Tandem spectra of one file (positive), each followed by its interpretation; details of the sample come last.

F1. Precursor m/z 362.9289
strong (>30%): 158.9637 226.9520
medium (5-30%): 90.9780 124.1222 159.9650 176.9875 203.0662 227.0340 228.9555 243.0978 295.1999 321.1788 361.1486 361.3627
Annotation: Likely inorganic or metal-containing ion. (p = 0.80). Retention 38.7 min.

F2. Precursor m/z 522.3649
strong (>30%): 135.1170 [C10H15+] 153.1280 [C10H17O+] 171.1382 [C10H19O2+]
medium (5-30%): 109.1012 [C8H13+] 113.0965 [C7H13O+] 129.0561 147.0656 [C6H11O4+] 154.1314 172.1422 211.1299 357.1812 381.2585
weak (<5%): 85.0315 97.0638 110.1054 111.0505 112.1223 136.1173 165.0977 173.1529 208.1384 359.2936
Annotation: Tentatively Rha-C10-C10, CCCCCCCC(CC(=O)O)OC(=O)CC(CCCCCCC)OC1OC(C)C(O)C(O)C1O or a related isomer (C26H48O9, [M+NH4]+). Likely class: Fatty Acyls. (p = 0.68). Retention 37.1 min.
Structure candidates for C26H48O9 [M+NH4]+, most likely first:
Rha-C10-C10, CCCCCCCC(CC(=O)O)OC(=O)CC(CCCCCCC)OC1OC(C)C(O)C(O)C1O, p=68%
CCCCCCCCC(OC(=O)CC(CCCCCCC)OC1OC(C)C(O)C(O)C1O)C(=O)O, p=4%
none of these, p=28%

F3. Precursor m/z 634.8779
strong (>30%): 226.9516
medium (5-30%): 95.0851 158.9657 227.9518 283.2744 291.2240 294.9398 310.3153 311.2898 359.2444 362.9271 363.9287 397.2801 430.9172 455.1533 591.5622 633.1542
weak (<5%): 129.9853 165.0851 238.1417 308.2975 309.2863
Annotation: Likely inorganic or metal-containing ion. (p = 0.80). Retention 38.2 min.

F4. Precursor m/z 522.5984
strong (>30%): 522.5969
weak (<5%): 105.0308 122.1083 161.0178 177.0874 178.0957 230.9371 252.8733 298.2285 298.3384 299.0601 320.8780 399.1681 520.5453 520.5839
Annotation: Ion formula probably C36H76N+. Retention 38.4 min.

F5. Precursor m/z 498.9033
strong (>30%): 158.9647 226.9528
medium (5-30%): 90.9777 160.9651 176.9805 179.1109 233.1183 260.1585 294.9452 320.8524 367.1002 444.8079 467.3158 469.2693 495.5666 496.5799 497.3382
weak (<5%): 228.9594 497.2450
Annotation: Likely inorganic or metal-containing ion. (p = 0.80). Retention 38.8 min.

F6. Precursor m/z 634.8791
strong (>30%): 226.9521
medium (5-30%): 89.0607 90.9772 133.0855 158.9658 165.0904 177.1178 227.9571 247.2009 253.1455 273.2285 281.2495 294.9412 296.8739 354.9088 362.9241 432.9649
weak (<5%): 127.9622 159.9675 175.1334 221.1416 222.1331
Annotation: Likely inorganic or metal-containing ion. This scan alone may not settle the call. (p = 0.78). Retention 36.9 min.

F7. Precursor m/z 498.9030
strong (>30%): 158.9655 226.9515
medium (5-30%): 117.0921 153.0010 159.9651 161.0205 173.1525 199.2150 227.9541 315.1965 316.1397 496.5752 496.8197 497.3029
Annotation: Likely inorganic or metal-containing ion. (p = 0.80). Retention 36.9 min.

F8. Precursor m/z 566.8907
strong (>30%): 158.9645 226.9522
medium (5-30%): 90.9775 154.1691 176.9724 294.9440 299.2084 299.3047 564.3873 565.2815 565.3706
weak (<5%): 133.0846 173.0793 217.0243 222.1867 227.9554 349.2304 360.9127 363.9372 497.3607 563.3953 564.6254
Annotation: Likely inorganic or metal-containing ion. (p = 0.80). Retention 38.3 min.

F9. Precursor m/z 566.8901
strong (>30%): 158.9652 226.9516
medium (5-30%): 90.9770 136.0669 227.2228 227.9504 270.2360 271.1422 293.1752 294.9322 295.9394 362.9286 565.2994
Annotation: Likely inorganic or metal-containing ion. (p = 0.80). Retention 36.9 min.

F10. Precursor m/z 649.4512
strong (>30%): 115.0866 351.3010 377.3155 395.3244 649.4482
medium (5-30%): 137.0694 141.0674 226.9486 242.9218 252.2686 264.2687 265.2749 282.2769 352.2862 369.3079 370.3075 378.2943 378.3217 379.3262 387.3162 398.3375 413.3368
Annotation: Fragments with one fitting formula: 115.0866 C5H11N2O+. Retention 38.5 min.

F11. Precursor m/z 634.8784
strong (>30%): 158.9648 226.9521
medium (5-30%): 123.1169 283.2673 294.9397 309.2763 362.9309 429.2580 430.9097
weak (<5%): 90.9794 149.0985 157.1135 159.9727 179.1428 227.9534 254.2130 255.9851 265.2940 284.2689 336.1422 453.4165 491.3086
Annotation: Likely inorganic or metal-containing ion. (p = 0.80). Retention 37.7 min.

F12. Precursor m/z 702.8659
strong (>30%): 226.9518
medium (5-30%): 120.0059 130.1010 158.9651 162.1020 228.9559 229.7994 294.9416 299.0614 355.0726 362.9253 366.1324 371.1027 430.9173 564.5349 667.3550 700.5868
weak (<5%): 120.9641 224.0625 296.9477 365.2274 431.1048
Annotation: Probably not a sample metabolite as such: salt cluster ion, C10O10F15Na6+. (p = 0.64). Retention 37.4 min.

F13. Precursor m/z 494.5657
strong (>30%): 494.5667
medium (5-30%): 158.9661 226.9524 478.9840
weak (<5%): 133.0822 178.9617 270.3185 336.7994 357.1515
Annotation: Likely inorganic or metal-containing ion. (p = 0.65). Retention 37.5 min.

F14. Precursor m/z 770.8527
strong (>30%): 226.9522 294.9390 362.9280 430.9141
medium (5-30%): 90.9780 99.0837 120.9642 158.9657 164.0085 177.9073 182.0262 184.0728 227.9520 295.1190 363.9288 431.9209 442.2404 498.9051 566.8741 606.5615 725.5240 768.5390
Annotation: Probably not a sample metabolite as such: salt cluster ion, C11H7O18F6Na10+. This scan alone may not settle the call. (p = 0.88). Retention 36.9 min.

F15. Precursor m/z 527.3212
strong (>30%): 211.1309 [C10H20NaO3+] 357.1890 [C16H30NaO7+] 381.2608 [C20H38NaO5+] 527.3177 [C26H48NaO9+ (precursor)]
medium (5-30%): 169.0473 [C6H10NaO4+] 187.0571 [C6H12NaO5+] 212.1341 358.1924 382.2646
weak (<5%): 170.0503 213.1305 229.1421 359.1934 383.2674 525.2936
Annotation: [M+Na]+ of C26H48O9; probably Rha-C10-C10, CCCCCCCC(CC(=O)O)OC(=O)CC(CCCCCCC)OC1OC(C)C(O)C(O)C1O or a near isomer. Likely class: Fatty Acyls. (p = 0.81). Retention 37.0 min.
Structure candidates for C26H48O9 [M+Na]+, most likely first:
Rha-C10-C10, CCCCCCCC(CC(=O)O)OC(=O)CC(CCCCCCC)OC1OC(C)C(O)C(O)C1O, p=81%
none of these, p=19%

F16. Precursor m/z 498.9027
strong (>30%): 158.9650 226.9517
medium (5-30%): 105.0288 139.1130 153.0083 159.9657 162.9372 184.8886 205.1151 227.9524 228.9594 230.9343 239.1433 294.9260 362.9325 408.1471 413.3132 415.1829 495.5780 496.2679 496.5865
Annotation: Likely inorganic or metal-containing ion. (p = 0.65). Retention 37.8 min.

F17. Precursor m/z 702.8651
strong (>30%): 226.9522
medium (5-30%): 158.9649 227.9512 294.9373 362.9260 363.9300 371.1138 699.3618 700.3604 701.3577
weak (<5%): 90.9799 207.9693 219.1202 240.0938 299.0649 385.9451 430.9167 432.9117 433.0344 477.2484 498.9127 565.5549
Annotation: Probably not a sample metabolite as such: salt cluster ion, C7H14O21P2Na9+. (p = 0.82). Retention 38.6 min.

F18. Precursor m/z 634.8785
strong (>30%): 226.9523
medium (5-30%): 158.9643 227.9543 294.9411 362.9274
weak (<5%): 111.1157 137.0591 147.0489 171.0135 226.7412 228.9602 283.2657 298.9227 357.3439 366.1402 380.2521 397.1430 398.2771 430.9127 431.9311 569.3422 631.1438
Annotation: Likely inorganic or metal-containing ion. (p = 0.80). Retention 38.8 min.

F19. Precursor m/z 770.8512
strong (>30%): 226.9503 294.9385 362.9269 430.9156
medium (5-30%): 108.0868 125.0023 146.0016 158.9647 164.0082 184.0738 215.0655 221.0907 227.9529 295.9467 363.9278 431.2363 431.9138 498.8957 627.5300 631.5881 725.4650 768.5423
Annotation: Probably not a sample metabolite as such: salt cluster ion, C11H7O18F6Na10+. This scan alone may not settle the call. (p = 0.88). Retention 37.6 min.

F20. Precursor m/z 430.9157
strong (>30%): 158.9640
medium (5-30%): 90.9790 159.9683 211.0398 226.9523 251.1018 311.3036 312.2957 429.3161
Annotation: Likely inorganic or metal-containing ion. (p = 0.80). Retention 38.6 min.

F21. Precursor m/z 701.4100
strong (>30%): 409.2931 [C22H42NaO5+] 701.4087 [C34H62NaO13+ (precursor)]
medium (5-30%): 226.9520 294.9405 315.1051 [C12H20NaO8+] 362.9269 503.2482 531.2784 555.3492 [C28H52NaO9+]
weak (<5%): 158.9665 211.1291 227.9561 239.1644 [C14H23O3+] 316.1089 361.9138 410.2948 430.9168 504.2540 532.2884 533.2869 556.3486 563.5379
Annotation: Tentatively CCCCCCCCCC(CC(=O)O)OC(=O)CC(CCCCCCC)OC1OC(C)C(O)C(O)C1OC1OC(C)C(O)C(O)C1O or a related isomer (C34H62O13, [M+Na]+). Likely class: Fatty Acyls. (p = 0.52). Retention 38.2 min.
Structure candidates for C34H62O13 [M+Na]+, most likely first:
CCCCCCCCCC(CC(=O)O)OC(=O)CC(CCCCCCC)OC1OC(C)C(O)C(O)C1OC1OC(C)C(O)C(O)C1O, p=43%
CCCCCCCCCC(CC(=O)OC(CCCCCCC)CC(=O)O)OC1OC(C)C(O)C(O)C1OC1OC(C)C(O)C(O)C1O, p=8%
none of these, p=49%

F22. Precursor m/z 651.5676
strong (>30%): 115.0862 [C5H11N2O+] 377.3149 378.3016 [C23H40NO3+] 395.3248 649.4479 651.5679 [C39H75N2O5+ (precursor)]
medium (5-30%): 116.0891 133.0959 141.0671 159.0729 226.9491 239.2342 263.2343 [C13H31N2O3+] 264.2681 [C18H34N+] 351.3018 [C21H39N2O2+] 359.3092 369.3111 [C21H41N2O3+] 370.3131 371.3223 396.3273 413.3323 634.5623
Annotation: Ion formula probably C39H75N2O5+. The call may need more than this one scan. (p = 0.56). Retention 38.6 min.
Structure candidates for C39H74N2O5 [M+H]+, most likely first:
CCCCCCCCC=CCCCCCCCC(=O)OC(CCCCCCCC)CCCCCCC(=O)NC(CCCN)C(=O)O, p=9%
CCCCCCCCC=CCCCCCCCC(=O)OC(CCCCCCCCCCCCC)CC(=O)NC(CCCN)C(=O)O (in silico), p=8%
none of these, p=83%

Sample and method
Source: Pseudomonas aeruginosa
MS platform: maXis
Preparation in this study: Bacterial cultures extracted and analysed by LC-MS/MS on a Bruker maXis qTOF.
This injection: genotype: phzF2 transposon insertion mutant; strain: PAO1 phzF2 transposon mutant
Dataset: Paeruginosa PAO1 - PhzF2 metabolomics
MassIVE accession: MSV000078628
